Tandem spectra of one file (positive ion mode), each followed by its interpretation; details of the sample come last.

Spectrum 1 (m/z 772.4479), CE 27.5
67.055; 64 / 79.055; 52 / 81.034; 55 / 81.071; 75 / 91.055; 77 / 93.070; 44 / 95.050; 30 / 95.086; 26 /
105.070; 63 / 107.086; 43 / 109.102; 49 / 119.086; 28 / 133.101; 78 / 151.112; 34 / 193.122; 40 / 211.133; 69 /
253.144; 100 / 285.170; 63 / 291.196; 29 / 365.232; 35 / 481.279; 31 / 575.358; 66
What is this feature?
Likely formula C39H62O14 ([M+NH4]+, ion C39H66NO14+). Estimated probability 0.81.
Peaks: 67.055 C5H7+; 79.055 C6H7+; 81.034 C5H5O+; 81.071 C6H9+; 91.055 C7H7+; 93.070 C7H9+; 95.050 C6H7O+; 95.086 C7H11+; 105.070 C8H9+; 107.086 C8H11+; 109.102 C8H13+; 119.086 C9H11+; 133.101 C10H13+; 151.112 C10H15O+; 193.122 C12H17O2+; 211.133 C12H19O3+; 253.144 C14H21O4+; 285.170 C15H25O5+; 291.196 C18H27O3+; 365.232 C21H33O5+; 481.279 C26H41O8+; 575.358 C33H51O8+

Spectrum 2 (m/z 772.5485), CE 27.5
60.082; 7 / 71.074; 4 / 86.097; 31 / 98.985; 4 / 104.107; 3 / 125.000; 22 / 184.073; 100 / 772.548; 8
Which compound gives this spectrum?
Likely the lipid PC 34:3;O (C42H78NO9P, [M+H]+). Estimated probability 0.87.
Peaks: 60.082 C3H10N+; 86.097 C5H12N+; 125.000 C2H6O4P+; 184.073 C5H15NO4P+; 772.548 precursor

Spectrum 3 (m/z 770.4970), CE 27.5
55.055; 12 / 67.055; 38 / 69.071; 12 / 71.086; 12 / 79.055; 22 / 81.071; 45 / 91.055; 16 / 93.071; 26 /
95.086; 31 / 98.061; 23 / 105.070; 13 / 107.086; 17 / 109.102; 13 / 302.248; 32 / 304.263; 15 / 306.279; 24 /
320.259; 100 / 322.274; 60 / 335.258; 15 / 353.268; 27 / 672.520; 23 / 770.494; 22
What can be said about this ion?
Best ion formula, uncertain: C41H73NO10P+. Estimated probability 0.57.
Peaks: 55.055 C4H7+; 67.055 C5H7+; 69.071 C5H9+; 71.086 C5H11+; 79.055 C6H7+; 81.071 C6H9+; 91.055 C7H7+; 93.071 C7H9+; 95.086 C7H11+; 105.070 C8H9+; 107.086 C8H11+; 109.102 C8H13+; 302.248 C20H32NO+; 304.263 C20H34NO+; 306.279 C20H36NO+; 320.259 C20H34NO2+; 322.274 C20H36NO2+; 335.258 C21H35O3+; 353.268 C21H37O4+; 672.520 C41H70NO6+ (H3PO4 lost); 770.494 precursor

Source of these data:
Species named by the depositors: Camellia sinensis
Instrument: Q Exactive
Data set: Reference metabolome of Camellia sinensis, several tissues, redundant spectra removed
